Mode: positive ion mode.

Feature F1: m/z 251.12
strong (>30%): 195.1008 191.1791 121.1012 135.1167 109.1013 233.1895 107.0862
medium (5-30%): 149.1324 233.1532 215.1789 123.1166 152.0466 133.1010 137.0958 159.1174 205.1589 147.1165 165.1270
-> Low-mass fragments fit 165.1270 C11H17O+, 149.1324 C11H17+, 147.1165 C11H15+, 137.0958 C9H13O+, 135.1167 C10H15+, 133.1010 C10H13+, 123.1166 C9H15+, 109.1013 C8H13+. Formula: undetermined. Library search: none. RT 302 s.

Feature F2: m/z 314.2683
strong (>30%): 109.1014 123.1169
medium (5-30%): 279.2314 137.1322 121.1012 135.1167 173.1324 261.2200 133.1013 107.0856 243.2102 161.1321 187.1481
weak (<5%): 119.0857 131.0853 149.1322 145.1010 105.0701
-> Low-mass fragments fit 137.1322 C10H17+, 123.1169 C9H15+, 109.1014 C8H13+, 107.0856 C8H11+. Formula: undetermined. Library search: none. RT 313 s.

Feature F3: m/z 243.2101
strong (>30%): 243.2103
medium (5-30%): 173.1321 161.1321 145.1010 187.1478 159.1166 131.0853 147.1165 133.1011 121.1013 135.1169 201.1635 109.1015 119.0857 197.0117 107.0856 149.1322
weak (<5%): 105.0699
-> Low-mass fragments fit 173.1321 C13H17+, 161.1321 C12H17+, 159.1166 C12H15+, 149.1322 C11H17+, 147.1165 C11H15+, 145.1010 C11H13+, 135.1169 C10H15+, 133.1011 C10H13+, 131.0853 C10H11+, 119.0857 C9H11+, 109.1015 C8H13+, 107.0856 C8H11+, 105.0699 C8H9+. Formula: undetermined. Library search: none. RT 314 s.

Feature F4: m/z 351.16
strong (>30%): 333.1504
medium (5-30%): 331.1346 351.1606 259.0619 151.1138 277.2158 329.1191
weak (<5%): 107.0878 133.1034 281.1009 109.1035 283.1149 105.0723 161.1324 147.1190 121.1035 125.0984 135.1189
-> Formula: undetermined. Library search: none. RT 315 s.

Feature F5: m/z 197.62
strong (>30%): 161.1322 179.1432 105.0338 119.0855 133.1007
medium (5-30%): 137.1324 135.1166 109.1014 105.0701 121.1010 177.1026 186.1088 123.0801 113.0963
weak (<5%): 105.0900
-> Formula: undetermined. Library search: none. RT 315 s.

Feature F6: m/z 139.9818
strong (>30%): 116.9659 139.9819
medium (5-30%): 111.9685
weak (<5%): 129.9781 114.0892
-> Reads as inorganic or metal-containing ion. RT 317 s.

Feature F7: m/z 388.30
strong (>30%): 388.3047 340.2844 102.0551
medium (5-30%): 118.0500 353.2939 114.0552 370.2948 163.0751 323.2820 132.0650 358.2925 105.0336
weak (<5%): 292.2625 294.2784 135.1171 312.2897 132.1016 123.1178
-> Low-mass fragments fit 135.1171 C10H15+, 132.1016 C6H14NO2+, 132.0650 C5H10NO3+, 118.0500 C4H8NO3+, 114.0552 C5H8NO2+, 102.0551 C4H8NO2+. Formula: undetermined. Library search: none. RT 319 s.

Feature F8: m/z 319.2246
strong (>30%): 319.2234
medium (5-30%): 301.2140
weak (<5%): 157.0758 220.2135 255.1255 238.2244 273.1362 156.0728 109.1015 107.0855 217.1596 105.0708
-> Low-mass fragments fit 109.1015 C8H13+, 107.0855 C8H11+. Formula: undetermined. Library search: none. RT 323 s.

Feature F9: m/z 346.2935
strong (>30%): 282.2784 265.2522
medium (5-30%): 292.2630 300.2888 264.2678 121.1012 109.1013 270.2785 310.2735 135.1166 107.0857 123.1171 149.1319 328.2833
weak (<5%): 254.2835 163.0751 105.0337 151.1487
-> Low-mass fragments fit 135.1166 C10H15+, 123.1171 C9H15+, 109.1013 C8H13+, 107.0857 C8H11+. Formula: undetermined. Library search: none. RT 324 s.

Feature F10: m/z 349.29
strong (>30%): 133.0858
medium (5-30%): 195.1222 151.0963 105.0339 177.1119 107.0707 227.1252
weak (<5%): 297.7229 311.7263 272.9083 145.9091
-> Low-mass fragments fit 133.0858 C6H13O3+, 107.0707 C4H11O3+. Commonly read as 133.0858 (polyethylene glycol unit), though other structures fit. Formula: undetermined. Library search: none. RT 328 s.

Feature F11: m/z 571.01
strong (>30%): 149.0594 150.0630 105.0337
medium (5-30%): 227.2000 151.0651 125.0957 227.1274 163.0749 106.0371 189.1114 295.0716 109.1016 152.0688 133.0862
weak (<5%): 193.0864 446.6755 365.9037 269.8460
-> Low-mass fragments fit 133.0862 C6H13O3+, 125.0957 C8H13O+, 109.1016 C8H13+. Formula: undetermined. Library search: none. RT 328 s.

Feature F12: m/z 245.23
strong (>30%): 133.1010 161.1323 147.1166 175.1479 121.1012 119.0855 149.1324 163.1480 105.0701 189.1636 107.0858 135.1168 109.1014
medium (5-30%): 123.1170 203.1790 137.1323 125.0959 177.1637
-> Formula: undetermined. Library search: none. RT 329 s.

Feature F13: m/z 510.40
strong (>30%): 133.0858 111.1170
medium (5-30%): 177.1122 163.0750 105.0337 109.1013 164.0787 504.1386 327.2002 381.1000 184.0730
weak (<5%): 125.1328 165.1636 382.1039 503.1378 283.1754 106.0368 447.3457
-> Low-mass fragments fit 133.0858 C6H13O3+, 111.1170 C8H15+, 109.1013 C8H13+. Commonly read as 133.0858 (polyethylene glycol unit), though other structures fit. Formula: undetermined. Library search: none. RT 330 s.

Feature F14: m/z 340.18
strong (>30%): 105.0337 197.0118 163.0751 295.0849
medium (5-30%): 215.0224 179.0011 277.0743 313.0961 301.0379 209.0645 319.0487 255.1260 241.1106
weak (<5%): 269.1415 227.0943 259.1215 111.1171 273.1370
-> Reads as metal adduct ion. RT 332 s.

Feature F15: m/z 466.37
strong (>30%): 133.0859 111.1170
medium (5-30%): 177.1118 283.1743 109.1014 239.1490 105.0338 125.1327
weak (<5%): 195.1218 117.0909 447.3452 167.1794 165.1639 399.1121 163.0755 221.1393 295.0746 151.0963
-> Low-mass fragments fit 133.0859 C6H13O3+, 125.1327 C9H17+, 111.1170 C8H15+, 109.1014 C8H13+. Commonly read as 133.0859 (polyethylene glycol unit), though other structures fit. Formula: undetermined. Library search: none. RT 332 s.

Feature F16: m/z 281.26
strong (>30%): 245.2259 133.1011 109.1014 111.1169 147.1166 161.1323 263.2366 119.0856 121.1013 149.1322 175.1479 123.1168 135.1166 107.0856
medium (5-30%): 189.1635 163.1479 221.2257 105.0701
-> Low-mass fragments fit 163.1479 C12H19+, 149.1322 C11H17+, 135.1166 C10H15+, 123.1168 C9H15+, 111.1169 C8H15+, 109.1014 C8H13+, 107.0856 C8H11+. Formula: undetermined. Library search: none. RT 333 s.

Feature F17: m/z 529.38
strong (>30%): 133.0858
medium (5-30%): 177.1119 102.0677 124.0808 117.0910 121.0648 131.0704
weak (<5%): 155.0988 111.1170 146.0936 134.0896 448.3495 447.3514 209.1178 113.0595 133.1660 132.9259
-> Low-mass fragments fit 133.0858 C6H13O3+, 131.0704 C6H11O3+, 121.0648 C8H9O+, 117.0910 C6H13O2+. Commonly read as 133.0858 (polyethylene glycol unit), though other structures fit. Formula: undetermined. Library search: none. RT 334 s.

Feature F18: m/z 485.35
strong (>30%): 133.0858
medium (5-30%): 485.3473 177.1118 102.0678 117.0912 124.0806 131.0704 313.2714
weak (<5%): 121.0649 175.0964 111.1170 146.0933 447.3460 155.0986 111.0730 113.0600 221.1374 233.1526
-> Low-mass fragments fit 133.0858 C6H13O3+, 131.0704 C6H11O3+, 117.0912 C6H13O2+. Commonly read as 133.0858 (polyethylene glycol unit), though other structures fit. Formula: undetermined. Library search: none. RT 334 s.

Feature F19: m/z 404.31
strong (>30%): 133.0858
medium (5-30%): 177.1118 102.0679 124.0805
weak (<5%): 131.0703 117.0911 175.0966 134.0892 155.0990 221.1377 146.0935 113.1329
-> Low-mass fragments fit 133.0858 C6H13O3+. Commonly read as 133.0858 (polyethylene glycol unit), though other structures fit. Formula: undetermined. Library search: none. RT 357 s.

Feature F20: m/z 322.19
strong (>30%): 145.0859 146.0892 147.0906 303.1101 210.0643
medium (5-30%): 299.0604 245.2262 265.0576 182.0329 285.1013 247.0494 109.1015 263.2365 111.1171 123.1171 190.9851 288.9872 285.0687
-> Low-mass fragments fit 145.0859 C7H13O3+, 123.1171 C9H15+, 111.1171 C8H15+, 109.1015 C8H13+. Formula: undetermined. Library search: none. RT 364 s.

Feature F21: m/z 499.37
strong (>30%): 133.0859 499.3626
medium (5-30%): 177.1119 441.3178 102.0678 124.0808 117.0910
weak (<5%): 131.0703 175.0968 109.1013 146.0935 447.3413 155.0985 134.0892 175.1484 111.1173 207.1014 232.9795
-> Low-mass fragments fit 133.0859 C6H13O3+, 117.0910 C6H13O2+. Commonly read as 133.0859 (polyethylene glycol unit), though other structures fit. Formula: undetermined. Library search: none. RT 364 s.

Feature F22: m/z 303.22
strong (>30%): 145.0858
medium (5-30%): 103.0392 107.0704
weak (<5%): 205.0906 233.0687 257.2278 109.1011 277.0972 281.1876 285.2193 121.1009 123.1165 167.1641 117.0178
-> Low-mass fragments fit 103.0392 C4H7O3+. Formula: undetermined. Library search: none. RT 368 s.

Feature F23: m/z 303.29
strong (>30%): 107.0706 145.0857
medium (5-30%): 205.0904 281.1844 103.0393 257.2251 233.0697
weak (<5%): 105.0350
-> Low-mass fragments fit 107.0706 C4H11O3+, 103.0393 C4H7O3+. Formula: undetermined. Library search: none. RT 371 s.

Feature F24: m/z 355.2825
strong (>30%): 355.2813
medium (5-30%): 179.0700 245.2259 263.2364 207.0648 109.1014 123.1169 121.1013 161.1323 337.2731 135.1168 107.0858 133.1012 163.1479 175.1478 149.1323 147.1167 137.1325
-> Low-mass fragments fit 163.1479 C12H19+, 149.1323 C11H17+, 147.1167 C11H15+, 137.1325 C10H17+, 135.1168 C10H15+, 133.1012 C10H13+, 123.1169 C9H15+, 109.1014 C8H13+, 107.0858 C8H11+. Formula: undetermined. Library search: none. RT 374 s.

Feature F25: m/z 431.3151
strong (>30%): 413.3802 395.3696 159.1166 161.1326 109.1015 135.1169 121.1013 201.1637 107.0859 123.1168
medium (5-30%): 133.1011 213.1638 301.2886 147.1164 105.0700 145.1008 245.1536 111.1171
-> Low-mass fragments fit 161.1326 C12H17+, 159.1166 C12H15+, 147.1164 C11H15+, 145.1008 C11H13+, 135.1169 C10H15+, 133.1011 C10H13+, 123.1168 C9H15+, 111.1171 C8H15+, 109.1015 C8H13+, 107.0859 C8H11+, 105.0700 C8H9+. Formula: undetermined. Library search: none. RT 376 s.

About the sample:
Organisms in the study include: Homo sapiens, Felis catus
Acquired on: qExactive
Method: C18 reversed phase, positive mode, QExactive, data-dependent MS/MS
Extract: 70% methanol swab extract
Study: Fermentation Festival Samples GNPS
